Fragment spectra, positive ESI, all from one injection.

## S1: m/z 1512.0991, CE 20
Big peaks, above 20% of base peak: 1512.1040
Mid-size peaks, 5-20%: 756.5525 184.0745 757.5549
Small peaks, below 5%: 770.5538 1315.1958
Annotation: Composition C84H157N2O16P2+; not identified further. Another ion of the same compound would help confirm this. Observed at 4.0 min.

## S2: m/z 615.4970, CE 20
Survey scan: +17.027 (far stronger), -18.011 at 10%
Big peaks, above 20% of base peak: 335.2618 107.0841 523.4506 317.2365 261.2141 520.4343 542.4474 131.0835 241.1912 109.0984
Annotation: Best ion formula, uncertain: C39H67O5+. Observed at 4.6 min.

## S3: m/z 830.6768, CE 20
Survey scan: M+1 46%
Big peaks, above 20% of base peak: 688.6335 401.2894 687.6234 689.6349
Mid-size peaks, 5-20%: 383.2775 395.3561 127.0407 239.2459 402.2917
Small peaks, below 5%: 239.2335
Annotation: Composition C51H92NO7+; not identified further. A better scan would help confirm this. Observed at 6.1 min.
Assigned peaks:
- 127.0407 C6H7O3+
- 401.2894 C22H41O6+
- 687.6234 C45H83O4+
- 688.6335 C48H82NO+

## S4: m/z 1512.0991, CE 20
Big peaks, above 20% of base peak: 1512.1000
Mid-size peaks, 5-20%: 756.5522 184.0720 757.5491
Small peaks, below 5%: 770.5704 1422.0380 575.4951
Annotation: Composition C84H157N2O16P2+; not identified further. Another ion of the same compound would help confirm this. Observed at 4.0 min.

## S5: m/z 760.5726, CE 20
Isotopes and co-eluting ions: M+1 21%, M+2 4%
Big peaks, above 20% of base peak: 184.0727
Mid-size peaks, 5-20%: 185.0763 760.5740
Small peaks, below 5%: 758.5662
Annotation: Probably PC 34:2, C42H80NO8P, as [M+H]+. What was isolated is the M+2 isotope of that ion. Observed at 4.2 min.

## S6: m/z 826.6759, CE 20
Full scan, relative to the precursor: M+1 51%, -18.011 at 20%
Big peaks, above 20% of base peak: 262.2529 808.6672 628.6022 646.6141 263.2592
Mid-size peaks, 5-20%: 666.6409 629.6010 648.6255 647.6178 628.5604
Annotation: A weak lead: HexCer 42:2;O3, C48H91NO9, [M+H]+. Observed at 5.4 min.
Assigned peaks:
- 262.2529 C18H32N+
- 628.6022 C42H78NO2+
- 646.6141 C42H80NO3+
- 647.6178 C46H79O+
- 648.6255 C42H82NO3+
- 666.6409 C42H84NO4+
- 808.6672 C48H90NO8+ loss of H2O

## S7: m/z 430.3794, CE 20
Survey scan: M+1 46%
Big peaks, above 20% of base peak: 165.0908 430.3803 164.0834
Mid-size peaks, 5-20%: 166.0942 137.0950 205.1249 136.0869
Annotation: Best ion formula, uncertain: C29H49O2+. What was isolated is the M+1 isotope of that ion. Observed at 4.4 min.

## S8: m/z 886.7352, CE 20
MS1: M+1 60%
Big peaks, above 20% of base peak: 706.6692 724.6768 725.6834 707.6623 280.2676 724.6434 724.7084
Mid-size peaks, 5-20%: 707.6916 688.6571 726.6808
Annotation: Probably HexCer 45:1;O4, C51H99NO10, as [M+H]+. Observed at 6.0 min.
Assigned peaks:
- 688.6571 C45H86NO3+
- 706.6692 C45H88NO4+
- 707.6916 C46H91O4+
- 724.6434 C44H86NO6+
- 724.6768 C45H90NO5+
- 725.6834 C49H89O3+
- 726.6808 C48H88NO3+

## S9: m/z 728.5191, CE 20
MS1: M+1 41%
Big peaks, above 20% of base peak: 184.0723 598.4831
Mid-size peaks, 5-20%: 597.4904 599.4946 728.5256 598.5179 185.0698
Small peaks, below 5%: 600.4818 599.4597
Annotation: Best ion formula, uncertain: C40H73NO8P+. What was isolated is the M+2 isotope of that ion. Observed at 3.7 min.

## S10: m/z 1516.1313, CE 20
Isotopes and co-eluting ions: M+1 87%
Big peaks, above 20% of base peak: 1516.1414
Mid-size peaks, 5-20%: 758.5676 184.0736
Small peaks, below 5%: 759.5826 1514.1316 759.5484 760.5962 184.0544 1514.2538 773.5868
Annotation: Composition C84H161N2O16P2+; not identified further. Another ion of the same compound would help confirm this. Observed at 4.2 min.

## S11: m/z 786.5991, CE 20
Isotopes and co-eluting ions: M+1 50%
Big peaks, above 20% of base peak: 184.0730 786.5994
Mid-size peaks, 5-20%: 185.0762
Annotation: Composition C44H85NO8P+; not identified further. A better scan would help confirm this. Observed at 4.7 min.
Assigned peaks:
- 184.0730 C5H15NO4P+
- 786.5994 precursor

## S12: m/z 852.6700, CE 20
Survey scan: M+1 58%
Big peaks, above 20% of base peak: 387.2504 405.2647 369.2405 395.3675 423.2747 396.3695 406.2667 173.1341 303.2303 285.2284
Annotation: Best ion formula, uncertain: C53H90NO7+. Observed at 5.4 min.
Assigned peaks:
- 173.1341 C13H17+
- 303.2303 C20H31O2+
- 369.2405 C24H33O3+
- 387.2504 C24H35O4+
- 395.3675 C29H47+
- 405.2647 C24H37O5+
- 423.2747 C24H39O6+

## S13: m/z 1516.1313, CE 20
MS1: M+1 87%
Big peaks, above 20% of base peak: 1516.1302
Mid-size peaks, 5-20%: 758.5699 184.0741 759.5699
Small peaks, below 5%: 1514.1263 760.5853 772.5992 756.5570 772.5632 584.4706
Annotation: Composition C84H161N2O16P2+; not identified further. Another ion of the same compound would help confirm this. Observed at 4.2 min.

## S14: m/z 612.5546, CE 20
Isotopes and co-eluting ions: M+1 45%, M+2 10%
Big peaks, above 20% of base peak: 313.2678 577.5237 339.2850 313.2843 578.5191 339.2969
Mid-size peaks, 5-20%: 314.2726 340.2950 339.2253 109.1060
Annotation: Composition C37H74NO5+; not identified further. A better scan would help confirm this. Some main peaks are unassigned, so the spectrum may be mixed. Observed at 5.4 min.

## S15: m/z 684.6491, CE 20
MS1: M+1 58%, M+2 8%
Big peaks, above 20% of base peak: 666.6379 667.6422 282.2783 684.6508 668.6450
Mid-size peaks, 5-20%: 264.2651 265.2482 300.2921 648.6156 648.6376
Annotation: Ion C42H86NO5+, likely [M+H]+ of C42H85NO5; structure open. Observed at 5.9 min.
Assigned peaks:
- 282.2783 C18H36NO+
- 300.2921 C18H38NO2+
- 666.6379 C42H84NO4+ loss of H2O
- 684.6508 precursor

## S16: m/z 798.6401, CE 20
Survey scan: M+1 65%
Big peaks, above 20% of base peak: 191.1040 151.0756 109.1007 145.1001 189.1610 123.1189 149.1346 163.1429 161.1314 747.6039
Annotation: Composition C46H88NO9+; not identified further. Class: Sphingolipids. A better scan would help confirm this. Observed at 6.0 min.
Assigned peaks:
- 109.1007 C8H13+
- 145.1001 C11H13+
- 151.0756 C9H11O2+
- 161.1314 C12H17+

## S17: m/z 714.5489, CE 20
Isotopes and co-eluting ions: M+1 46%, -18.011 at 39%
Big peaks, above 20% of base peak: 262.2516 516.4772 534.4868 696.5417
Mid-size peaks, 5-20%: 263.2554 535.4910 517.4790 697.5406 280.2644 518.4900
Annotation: A weak lead: HexCer 34:2;O3, C40H75NO9, [M+H]+. Observed at 3.8 min.
Assigned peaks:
- 262.2516 C18H32N+
- 280.2644 C18H34NO+
- 516.4772 C34H62NO2+
- 518.4900 C34H64NO2+
- 534.4868 C34H64NO3+
- 696.5417 C40H74NO8+ loss of H2O

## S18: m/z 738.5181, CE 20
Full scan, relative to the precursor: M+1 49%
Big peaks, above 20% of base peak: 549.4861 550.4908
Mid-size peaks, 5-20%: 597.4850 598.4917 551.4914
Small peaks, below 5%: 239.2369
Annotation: Candidate ion formulas, none certain: C41H72NO10+ (90% of fragment height). Observed at 3.9 min.

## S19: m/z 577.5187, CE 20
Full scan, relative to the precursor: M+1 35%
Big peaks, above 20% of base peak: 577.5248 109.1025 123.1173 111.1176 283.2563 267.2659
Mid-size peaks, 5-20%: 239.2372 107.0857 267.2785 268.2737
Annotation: Best ion formula, uncertain: C37H69O4+. Observed at 4.3 min.
Assigned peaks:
- 107.0857 C8H11+
- 109.1025 C8H13+
- 111.1176 C8H15+
- 123.1173 C9H15+
- 239.2372 C16H31O+
- 267.2659 C18H35O+
- 577.5248 precursor
Structure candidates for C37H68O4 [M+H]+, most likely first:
- 8% CCCCCCCCCCCCC=CCCC(O)C(O)CCCCCCCCCCCCCCC1=CC(C)OC1=O
- 5% Cohibin D, CCCCCCCCCCCCCCC=CCCC(O)C(O)CCCCCCCCCCCCC1=CC(C)OC1=O
- 87% not listed

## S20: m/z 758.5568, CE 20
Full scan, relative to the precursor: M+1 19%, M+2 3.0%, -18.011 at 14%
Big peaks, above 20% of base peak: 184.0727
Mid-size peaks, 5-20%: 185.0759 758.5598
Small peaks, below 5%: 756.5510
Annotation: Probably PC 34:3, C42H78NO8P, as [M+H]+. What was isolated is the M+2 isotope of that ion. Observed at 3.9 min.

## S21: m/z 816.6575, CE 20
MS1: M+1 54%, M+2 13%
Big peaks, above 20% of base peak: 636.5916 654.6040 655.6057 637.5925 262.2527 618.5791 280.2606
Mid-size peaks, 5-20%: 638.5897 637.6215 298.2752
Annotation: A weak lead: HexCer 40:1;O4, C46H89NO10, [M+H]+. Observed at 4.8 min.
Assigned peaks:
- 262.2527 C18H32N+
- 280.2606 C18H34NO+
- 298.2752 C18H36NO2+
- 618.5791 C40H76NO3+
- 636.5916 C40H78NO4+
- 637.6215 C45H81O+
- 638.5897 C43H76NO2+
- 654.6040 C40H80NO5+
- 655.6057 C44H79O3+

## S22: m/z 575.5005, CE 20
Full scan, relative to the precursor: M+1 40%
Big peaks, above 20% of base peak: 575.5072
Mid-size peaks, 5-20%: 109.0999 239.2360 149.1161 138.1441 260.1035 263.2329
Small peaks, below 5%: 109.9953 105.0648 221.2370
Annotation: Best ion formula, uncertain: C37H67O4+. A better scan would help confirm this. Observed at 5.1 min.

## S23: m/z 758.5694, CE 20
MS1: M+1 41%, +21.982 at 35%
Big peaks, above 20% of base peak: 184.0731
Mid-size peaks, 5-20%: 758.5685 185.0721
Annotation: Probably PC 34:2, C42H80NO8P, as [M+H]+. Observed at 4.8 min.
Assigned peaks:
- 184.0731 C5H15NO4P+
- 758.5685 precursor

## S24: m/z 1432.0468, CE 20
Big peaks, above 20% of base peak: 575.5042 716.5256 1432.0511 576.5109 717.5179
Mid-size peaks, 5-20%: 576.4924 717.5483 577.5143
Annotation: Composition C78H149N2O16P2+; not identified further. Another ion of the same compound would help confirm this. Some main peaks are unassigned, so the spectrum may be mixed. Observed at 4.2 min.

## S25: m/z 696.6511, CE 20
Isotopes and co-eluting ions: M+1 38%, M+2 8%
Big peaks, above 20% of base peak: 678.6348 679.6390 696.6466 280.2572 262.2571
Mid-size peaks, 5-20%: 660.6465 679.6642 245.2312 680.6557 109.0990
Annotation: Best ion formula, uncertain: C43H86NO5+. Observed at 6.0 min.

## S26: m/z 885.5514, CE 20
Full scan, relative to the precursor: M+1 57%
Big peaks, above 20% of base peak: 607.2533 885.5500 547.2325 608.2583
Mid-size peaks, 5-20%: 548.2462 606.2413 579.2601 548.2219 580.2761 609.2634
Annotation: Ion C55H73N4O6+, likely [M+H]+ of C55H72N4O6; structure open. Class: Tetrapyrroles and derivatives. Observed at 5.2 min.
Assigned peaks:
- 547.2325 C33H31N4O4+
- 548.2219 C33H30N3O5+
- 548.2462 C35H34NO5+
- 579.2601 C34H35N4O5+
- 580.2761 C35H38N3O5+
- 607.2533 C35H35N4O6+
- 885.5500 precursor
Structure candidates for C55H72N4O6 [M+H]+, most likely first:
- 30% C=CC1=C(C)C2=NC1=CC1=NC(=C(CC)C1=CO)C=c1[nH]c3c(c1C)C(=O)C(C(=O)OC)C=3C1=NC(=C2)C(C)C1CCC(=O)OCC=C(C)CCCC(C)CCCC(C)CCCC(C)C
- 7% C=CC1=C(C)C2=NC1=CC1=NC(=CC3=NC4=C(C5=NC(=C2)C(C)C5CCC(=O)OCC=C(C)CCCC(C)CCCC(C)CCCC(C)C)C(O)(C(=O)OC)C(=O)C4=C3C)C(CC)=C1C
- 4% C=CC1=C2C=C3N=C(C=c4[nH]c5c(c4C)C(=O)C(C(=O)OC)C=5C4=NC(=CC(=N2)C1=CO)C(C)C4CCC(=O)OCC=C(C)CCCC(C)CCCC(C)CCCC(C)C)C(CC)=C3C
- 59% not listed

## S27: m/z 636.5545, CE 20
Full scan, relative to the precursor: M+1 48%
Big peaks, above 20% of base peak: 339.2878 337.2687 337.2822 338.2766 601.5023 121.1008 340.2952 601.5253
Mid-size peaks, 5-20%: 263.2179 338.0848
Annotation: Ion C39H74NO5+, likely [M+NH4]+ of C39H70O5; structure open. Observed at 5.2 min.

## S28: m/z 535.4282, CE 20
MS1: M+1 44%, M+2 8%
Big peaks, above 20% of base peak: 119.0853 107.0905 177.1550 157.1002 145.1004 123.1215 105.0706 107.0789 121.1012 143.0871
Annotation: Best ion formula, uncertain: C40H55+. A better scan would help confirm this. Observed at 5.5 min.
Assigned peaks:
- 105.0706 C8H9+
- 119.0853 C9H11+
- 121.1012 C9H13+
- 143.0871 C11H11+
- 145.1004 C11H13+
- 157.1002 C12H13+

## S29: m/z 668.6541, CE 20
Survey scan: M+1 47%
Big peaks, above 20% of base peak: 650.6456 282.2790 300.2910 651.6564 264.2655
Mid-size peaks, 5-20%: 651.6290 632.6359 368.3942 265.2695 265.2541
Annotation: Probably Cer 42:0;O3, C42H85NO4, as [M+H]+. Observed at 6.1 min.
Assigned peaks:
- 265.2541 C18H33O+
- 282.2790 C18H36NO+
- 300.2910 C18H38NO2+
- 632.6359 C42H82NO2+ loss of 2 H2O
- 650.6456 C42H84NO3+ loss of H2O
- 651.6290 C42H83O4+ loss of NH3

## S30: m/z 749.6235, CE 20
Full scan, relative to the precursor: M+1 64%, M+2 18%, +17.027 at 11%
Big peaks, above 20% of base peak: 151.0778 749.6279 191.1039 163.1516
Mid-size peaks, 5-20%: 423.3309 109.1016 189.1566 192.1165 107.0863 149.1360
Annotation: Best ion formula, uncertain: C53H81O2+. A better scan would help confirm this. Some main peaks are unassigned, so the spectrum may be mixed. Observed at 5.5 min.

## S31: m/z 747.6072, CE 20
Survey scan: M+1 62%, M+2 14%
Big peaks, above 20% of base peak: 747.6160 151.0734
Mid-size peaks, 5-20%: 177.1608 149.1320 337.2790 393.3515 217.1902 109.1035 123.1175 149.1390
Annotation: By mass alone: 149.1390 C5H17N4O+, 123.1175 C9H15+. Observed at 6.1 min.

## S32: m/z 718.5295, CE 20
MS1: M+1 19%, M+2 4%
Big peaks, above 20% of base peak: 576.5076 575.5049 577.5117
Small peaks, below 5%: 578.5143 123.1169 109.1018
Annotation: Probably PE 34:2, C39H74NO8P, as [M+H]+. What was isolated is the M+2 isotope of that ion. Observed at 4.2 min.

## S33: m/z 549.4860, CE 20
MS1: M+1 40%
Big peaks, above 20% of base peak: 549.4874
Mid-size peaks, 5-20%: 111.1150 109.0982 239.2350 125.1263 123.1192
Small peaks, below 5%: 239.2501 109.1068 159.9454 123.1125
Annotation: Best ion formula, uncertain: C35H65O4+. A better scan would help confirm this. Observed at 3.9 min.

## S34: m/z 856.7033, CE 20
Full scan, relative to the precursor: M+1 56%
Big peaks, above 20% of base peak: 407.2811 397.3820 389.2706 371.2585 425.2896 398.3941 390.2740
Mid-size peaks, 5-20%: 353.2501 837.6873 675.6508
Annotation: Ion C53H94NO7+, likely [M+NH4]+ of C53H90O7; structure open. Class: Steroids and steroid derivatives. Observed at 6.0 min.
Assigned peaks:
- 371.2585 C24H35O3+
- 389.2706 C24H37O4+
- 397.3820 C29H49+
- 407.2811 C24H39O5+
- 425.2896 C24H41O6+
Structure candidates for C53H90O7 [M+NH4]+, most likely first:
- 30% CCCCCC=CCC=CCCCCCCCC(=O)OCC1OC(OC2CCC3(C)C(=CCC4C3CCC3(C)C(C(C)CCC(CC)C(C)C)CCC43)C2)C(O)C(O)C1O
- 70% not listed

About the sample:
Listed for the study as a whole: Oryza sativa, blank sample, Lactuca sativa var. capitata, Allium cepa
Acquired on: Waters Xevo G2 Q-Tof
Run details: tissue: leaf, stem; organism: Cucumis melo var. cantalupo; cultivar: Panna; growth med: soil (promix and vermiculite)
Study: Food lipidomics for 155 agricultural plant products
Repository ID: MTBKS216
